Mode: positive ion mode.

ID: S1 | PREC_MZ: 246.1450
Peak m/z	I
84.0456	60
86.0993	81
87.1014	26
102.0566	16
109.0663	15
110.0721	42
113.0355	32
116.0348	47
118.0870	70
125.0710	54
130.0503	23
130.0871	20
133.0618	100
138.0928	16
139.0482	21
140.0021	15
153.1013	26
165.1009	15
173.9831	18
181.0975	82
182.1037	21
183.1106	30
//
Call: Low-mass fragments fit 118.0870 C5H12NO2+, 102.0566 C4H8NO2+, 84.0456 C4H6NO+. No formula scored well. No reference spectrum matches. Observed at 21 s.

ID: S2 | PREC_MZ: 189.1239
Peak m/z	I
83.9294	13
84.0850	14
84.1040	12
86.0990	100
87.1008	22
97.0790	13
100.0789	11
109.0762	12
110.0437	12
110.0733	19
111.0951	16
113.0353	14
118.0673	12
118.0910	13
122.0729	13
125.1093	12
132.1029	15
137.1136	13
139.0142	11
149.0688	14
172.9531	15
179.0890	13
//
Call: Precursor loses CH2O2 + H2O to 125.1093. Low-mass fragments fit 125.1093 C7H13N2+. No formula scored well. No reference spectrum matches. Observed at 28 s.

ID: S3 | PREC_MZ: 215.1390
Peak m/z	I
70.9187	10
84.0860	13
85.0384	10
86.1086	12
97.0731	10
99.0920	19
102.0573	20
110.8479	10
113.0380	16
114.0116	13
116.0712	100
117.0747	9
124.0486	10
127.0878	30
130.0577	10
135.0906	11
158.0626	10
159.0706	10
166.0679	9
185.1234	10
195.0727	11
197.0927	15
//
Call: Low-mass fragments fit 116.0712 C5H10NO2+, 99.0920 C5H11N2+, 85.0384 C3H5N2O+. Formula candidates: C10H19N2O3+ (score 0.20, explains 48%). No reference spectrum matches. Observed at 31 s.

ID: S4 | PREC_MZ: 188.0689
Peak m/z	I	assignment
86.0966	18
89.0402	10	C7H5+ loss of C4H5NO2
91.0553	26	C7H7+ loss of C4H3NO2
104.0611	18
110.0738	10
115.0549	31	C9H7+ loss of C2H3NO2
116.0241	11
116.9252	12
117.0563	27
117.0714	11	C9H9+ loss of C2HNO2
118.0647	100	C8H8N+ loss of C3H2O2
127.1228	11
128.0686	10
132.0443	10	C8H6NO+ loss of C3H4O
140.0614	11
142.0638	17	C10H8N+ loss of CH2O2
143.0735	49
143.1674	10
144.0755	15
154.0659	10
172.0920	10
188.0679	15
//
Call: Best ion formula, uncertain: C11H10NO2+. Observed at 34 s.

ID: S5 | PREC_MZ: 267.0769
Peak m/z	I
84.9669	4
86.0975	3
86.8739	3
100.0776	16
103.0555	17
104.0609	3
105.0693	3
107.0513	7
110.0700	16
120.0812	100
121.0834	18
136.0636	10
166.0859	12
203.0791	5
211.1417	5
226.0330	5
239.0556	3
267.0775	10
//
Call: Low-mass fragments fit 100.0776 C5H10NO+. No formula scored well. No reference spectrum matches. Observed at 36 s.

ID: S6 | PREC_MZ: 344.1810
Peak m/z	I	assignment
84.0453	17	C4H6NO+
96.0982	7
102.0567	37	C4H8NO2+
110.0717	8	C5H8N3+
116.0717	100	C5H10NO2+
118.0945	11
130.0517	7	C5H8NO3+
138.0915	8	C8H12NO+
139.9815	7
141.1032	11	C7H13N2O+
155.1234	10
156.1033	14	C8H14NO2+
165.9245	11
181.0963	12	C9H13N2O2+
183.1129	11	C9H15N2O2+
201.1230	59	C9H17N2O3+
211.1031	8
227.1020	47	C10H15N2O4+
229.1146	17
273.0562	7
283.0576	11
302.0999	7
//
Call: Best ion formula, uncertain: C15H26N3O6+. Likely class: Carboxylic acids and derivatives. Observed at 40 s.
Possible structures for C15H25N3O6 [M+H]+ (probability): Glu-Val-Pro, CC(C)C(NC(=O)C(N)CCC(=O)O)C(=O)N1CCCC1C(=O)O (14%); Val-Glu-Pro, CC(C)C(N)C(=O)NC(CCC(=O)O)C(=O)N1CCCC1C(=O)O (8%); Asp-Ile-Pro, CCC(C)C(NC(=O)C(N)CC(=O)O)C(=O)N1CCCC1C(=O)O (6%); not listed (72%)

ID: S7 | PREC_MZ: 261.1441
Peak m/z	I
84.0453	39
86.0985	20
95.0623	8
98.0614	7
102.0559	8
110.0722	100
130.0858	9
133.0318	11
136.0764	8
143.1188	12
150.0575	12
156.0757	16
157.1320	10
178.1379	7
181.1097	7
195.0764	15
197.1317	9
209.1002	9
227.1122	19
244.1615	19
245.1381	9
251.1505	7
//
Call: Low-mass fragments fit 102.0559 C4H8NO2+, 95.0623 C5H7N2+, 86.0985 C5H12N+, 84.0453 C4H6NO+. Formula candidates: C11H21N2O5+ (score 0.21, explains 55%). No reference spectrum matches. Observed at 47 s.

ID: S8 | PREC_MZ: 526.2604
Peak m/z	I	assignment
110.0722	100	C5H8N3+
111.0751	21
166.0592	10
169.0586	26
187.0700	16
209.1019	17
227.1147	92
228.1172	20
244.1657	26	C11H22N3O3+
253.1508	9	C8H21N4O5+
279.1094	13
298.1140	93
299.1172	29
302.1045	13
340.1964	14
341.2167	38
342.2188	11
409.2145	14
410.2208	12
437.2090	22	C20H29N4O7+ loss of C2H7N3O
508.2509	19	C22H34N7O7+ loss of H2O
526.2599	29	C22H36N7O8+ precursor
//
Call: Tentatively CC(C)CC(NC(=O)CNC(=O)C(N)CCC(=O)O)C(=O)NC(Cc1cnc[nH]1)C(=O)NC(C)C(=O)O or a related isomer (C22H35N7O8, [M+H]+). Likely class: Polypeptides. Observed at 49 s.
Possible structures for C22H35N7O8 [M+H]+ (probability): CC(C)CC(NC(=O)CNC(=O)C(N)CCC(=O)O)C(=O)NC(Cc1cnc[nH]1)C(=O)NC(C)C(=O)O (24%); CCC(C)C(NC(=O)CNC(=O)C(N)CCC(=O)O)C(=O)NC(Cc1cnc[nH]1)C(=O)NC(C)C(=O)O (in silico) (3%); not listed (73%)

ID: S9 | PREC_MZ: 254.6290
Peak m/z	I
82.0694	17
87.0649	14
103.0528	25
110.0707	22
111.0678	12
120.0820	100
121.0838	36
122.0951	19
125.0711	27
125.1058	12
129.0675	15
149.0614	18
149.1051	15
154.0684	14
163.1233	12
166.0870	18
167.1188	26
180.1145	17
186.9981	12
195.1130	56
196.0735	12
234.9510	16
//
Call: No formula scored well. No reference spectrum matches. Observed at 51 s.

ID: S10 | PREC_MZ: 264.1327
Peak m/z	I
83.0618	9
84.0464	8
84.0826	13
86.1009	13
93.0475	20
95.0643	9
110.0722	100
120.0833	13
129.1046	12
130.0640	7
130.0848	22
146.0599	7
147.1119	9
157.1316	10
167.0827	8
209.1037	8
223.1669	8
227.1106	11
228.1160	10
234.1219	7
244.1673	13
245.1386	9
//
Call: Low-mass fragments fit 147.1119 C6H15N2O2+, 84.0826 C5H10N+, 84.0464 C4H6NO+, 83.0618 C4H7N2+. No formula scored well. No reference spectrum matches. Observed at 51 s.

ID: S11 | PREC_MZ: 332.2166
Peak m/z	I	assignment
55.0573	8
84.0484	30
85.0915	10
86.0980	100	C5H12N+
120.0663	24	C4H10NO3+
131.0708	8	C6H11O3+
138.0910	14	C8H12NO+
139.9979	11
146.0647	9
149.0598	17	C9H9O2+
183.1144	56	C9H15N2O2+
184.1178	9
185.1650	63	C10H21N2O+
187.1420	9
197.1327	9
199.1434	10	C10H19N2O2+
211.1096	18
231.1630	12
284.0888	12
285.0691	11
303.0886	8
314.1507	8
//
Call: Best ion formula, uncertain: C15H30N3O5+. The call may need more than this one scan. Observed at 51 s.
Possible structures for C15H29N3O5 [M+H]+ (probability): Leu-Val-Thr, CC(C)CC(N)C(=O)NC(C(=O)NC(C(=O)O)C(C)O)C(C)C (7%); Ile-Val-Thr, CCC(C)C(N)C(=O)NC(C(=O)NC(C(=O)O)C(C)O)C(C)C (4%); not listed (89%)

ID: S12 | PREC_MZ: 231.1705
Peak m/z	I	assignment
84.0464	43	C4H6NO+
85.0384	12	C3H5N2O+
86.0973	85	C5H12N+
87.1035	12
94.0656	13	C6H8N+
97.0829	14
108.0571	12
110.0734	28
112.1136	12	C7H14N+
116.0719	100	C5H10NO2+
117.0762	15
118.0890	21
124.9981	14
138.0941	11
140.0716	12
141.1009	12
148.0865	13
183.1125	19	C9H15N2O2+ loss of C2H8O
184.1126	16
203.0828	12
203.1196	11
229.1079	11
//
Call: Best ion formula, uncertain: C11H23N2O3+. Likely class: Carboxylic acids and derivatives. Observed at 54 s.

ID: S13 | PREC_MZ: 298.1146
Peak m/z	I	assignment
56.9809	9
79.0543	9	C6H7+
86.0966	8	C5H12N+
94.0467	9
110.0720	23	C5H8N3+
121.0865	9	C5H13O3+
125.1159	8
129.1045	25	C6H13N2O+
134.9890	10
136.0630	100
137.0645	19
155.1139	14
164.0945	10
166.0633	8
185.1082	8	C12H13N2+
196.0206	9
225.1235	8
234.0418	14
245.1085	11
251.0353	8
254.1568	10
298.1190	13	C14H17N3NaO3+ precursor
//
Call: Tentatively Cyclo(S-Phe-S-Gln), NC(=O)CCC1NC(=O)C(Cc2ccccc2)NC1=O or a related isomer (C14H17N3O3, [M+Na]+). Likely class: Carboxylic acids and derivatives. Another ion of the same compound would help confirm this. Observed at 56 s.

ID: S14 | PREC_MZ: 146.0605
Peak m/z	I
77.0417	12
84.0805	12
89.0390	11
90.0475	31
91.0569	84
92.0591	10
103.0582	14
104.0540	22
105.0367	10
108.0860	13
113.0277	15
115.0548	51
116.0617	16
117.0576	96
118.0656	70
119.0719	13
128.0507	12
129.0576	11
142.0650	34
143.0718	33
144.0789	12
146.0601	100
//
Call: The ion is C9H8NO+. Observed at 59 s.

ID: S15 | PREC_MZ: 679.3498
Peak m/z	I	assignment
110.0716	42	C5H8N3+
115.0860	13	C5H11N2O+
138.0688	15
155.0950	24
225.1234	15
244.1271	53
245.1311	22
248.1149	18
249.0993	15
266.1239	77
299.1696	22
305.1294	17
323.1436	38
408.2329	53
417.1847	12
419.1973	14
436.2295	100
437.2244	14
440.1555	14	C16H22N7O8+
472.2096	17
622.0368	15
679.3491	84	C29H47N10O9+ precursor
//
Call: Ion C29H47N10O9+, likely [M+H]+ of C29H46N10O9; structure open. Likely class: Polypeptides. A better scan would help confirm this. Observed at 67 s.
Possible structures for C29H46N10O9 [M+H]+ (probability): CC(C)CC(NC(=O)CNC(=O)C(CCC(N)=O)NC(=O)C(N)Cc1cnc[nH]1)C(=O)N1CCCC1C(=O)NC(CCC(N)=O)C(=O)O (42%); CCC(C)C(NC(=O)CNC(=O)C(CCC(N)=O)NC(=O)C(N)Cc1cnc[nH]1)C(=O)N1CCCC1C(=O)NC(CCC(N)=O)C(=O)O (in silico) (5%); not listed (53%)

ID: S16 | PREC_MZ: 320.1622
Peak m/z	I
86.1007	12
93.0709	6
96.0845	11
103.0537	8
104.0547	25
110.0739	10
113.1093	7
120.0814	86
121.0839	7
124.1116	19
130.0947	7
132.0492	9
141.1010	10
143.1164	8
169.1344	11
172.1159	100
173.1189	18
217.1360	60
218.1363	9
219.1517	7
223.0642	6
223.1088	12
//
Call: Low-mass fragments fit 113.1093 C6H13N2+, 93.0709 C7H9+. No formula scored well. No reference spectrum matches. Observed at 71 s.

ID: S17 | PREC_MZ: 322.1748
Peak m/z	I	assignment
71.0677	5
97.0065	4
103.0568	9
104.0550	6
112.1114	4	C7H14N+
113.0733	5
120.0814	100	C8H10N+
121.0836	11
136.0772	10	C8H10NO+
137.1082	5	C8H13N2+
156.0437	4	C10H6NO+
172.1143	21	C12H14N+
173.1179	5
175.0865	4	C10H11N2O+
175.1207	4
205.9569	4
206.0799	5	C11H12NO3+
217.1368	8	C13H17N2O+
217.1774	5
219.1507	8	C13H19N2O+
223.1073	6	C11H15N2O3+ loss of C5H9NO
303.0806	5
//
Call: Best ion formula, uncertain: C16H24N3O4+. A better scan would help confirm this. Observed at 73 s.

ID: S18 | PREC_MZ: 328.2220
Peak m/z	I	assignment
51.9877	11
83.0031	11
84.0453	13	C4H6NO+
84.0860	11
86.0986	41	C5H12N+
87.1013	19
102.0914	12	C5H12NO+
112.1094	11
116.0709	100	C5H10NO2+
117.9224	11
120.0671	11	C4H10NO3+
132.1060	13
140.0738	13
141.1882	11
150.0897	14
155.1139	11
185.0947	11
185.1648	87	C10H21N2O+
186.1659	21
229.1530	12	C11H21N2O3+ loss of C5H9NO
283.0677	12
284.1021	11
//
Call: Ion C16H30N3O4+, likely [M+H]+ of C16H29N3O4; structure open. A better scan would help confirm this. Observed at 80 s.
Possible structures for C16H29N3O4 [M+H]+ (probability): Ile-Val-Pro, CCC(C)C(N)C(=O)NC(C(=O)N1CCCC1C(=O)O)C(C)C (13%); Val-Ile-Pro, CCC(C)C(NC(=O)C(N)C(C)C)C(=O)N1CCCC1C(=O)O (13%); Val-Leu-Pro, CC(C)CC(NC(=O)C(N)C(C)C)C(=O)N1CCCC1C(=O)O (12%); Leu-Val-Pro, CC(C)CC(N)C(=O)NC(C(=O)N1CCCC1C(=O)O)C(C)C (11%); not listed (51%)

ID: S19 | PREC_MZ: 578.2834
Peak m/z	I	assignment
120.0804	24	C8H10N+
181.0931	19	C4H13N4O4+
183.1502	24	C10H19N2O+
185.0903	43
203.1059	23
214.0532	23	C9H12NO3S+
218.1307	21
219.1489	31	C13H19N2O+
223.1078	27	C11H15N2O3+
229.1542	100	C11H21N2O3+
247.1404	21	C9H19N4O4+
249.0885	20
283.0992	21
286.1346	23
312.1875	38
332.1223	29
338.1692	20
350.1367	33
376.1854	41
428.2071	22
429.2208	31
514.2831	42
//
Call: Best ion formula, uncertain: C24H44N5O9S+. A better scan would help confirm this. Observed at 89 s.

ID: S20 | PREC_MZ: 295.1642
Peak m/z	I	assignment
81.0426	6
86.0957	7	C5H12N+
91.0576	11
92.0592	7
93.0632	8
102.0533	6
109.0782	7	C6H9N2+
119.0506	31	C8H7O+
120.0499	6
120.0846	5
121.0656	5	C8H9O+
127.9827	5
128.0479	7
136.0762	100	C8H10NO+
138.0829	5
151.1291	7
169.1588	6	C11H21O+
197.1312	10	C10H17N2O2+ loss of C5H6O2
218.0133	6
232.1097	11
248.1054	10
292.8908	9
//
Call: Ion C15H23N2O4+, likely [M+H]+ of C15H22N2O4; structure open. Likely class: Carboxylic acids and derivatives. Observed at 90 s.

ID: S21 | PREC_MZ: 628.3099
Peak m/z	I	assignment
104.0507	13	C7H6N+
107.9683	6
129.1046	6
130.0870	4	C6H12NO2+
142.9392	4
147.1144	9	C6H15N2O2+
169.0967	4	C8H13N2O2+
226.1555	13	C11H20N3O2+
244.1649	100	C11H22N3O3+
245.1681	10
314.1157	25
315.1190	6
315.1987	16
316.0504	4
356.1052	6	C13H18N5O5S+
385.1597	5
446.2476	5
488.2141	4
493.1526	5
625.0457	6
626.0405	5
628.3084	44	C27H46N7O8S+ precursor
//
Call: Ion C27H46N7O8S+, likely [M+H]+ of C27H45N7O8S; structure open. Observed at 92 s.
Possible structures for C27H45N7O8S [M+H]+ (probability): CSCCC(NC(=O)C(C)NC(=O)C1CCC(=O)N1)C(=O)NC(C)C(=O)N1CCCC1C(=O)NC(CCCCN)C(=O)O (in silico) (19%); not listed (81%)

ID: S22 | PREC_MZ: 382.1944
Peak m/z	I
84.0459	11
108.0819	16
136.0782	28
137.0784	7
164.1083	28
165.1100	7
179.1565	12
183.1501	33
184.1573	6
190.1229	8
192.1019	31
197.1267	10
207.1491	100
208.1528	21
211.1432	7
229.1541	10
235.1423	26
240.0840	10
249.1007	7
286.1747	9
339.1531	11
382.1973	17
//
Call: Low-mass fragments fit 108.0819 C7H10N+, 84.0459 C4H6NO+. No formula scored well. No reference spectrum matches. Observed at 93 s.

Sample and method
MS platform: maxis
Preparation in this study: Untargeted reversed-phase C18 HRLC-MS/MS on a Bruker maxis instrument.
Medium: CA-MHB
Run type: medium control
Title: UCSD U01 iARM Preliminary Metabolomics Untargeted RP-C18
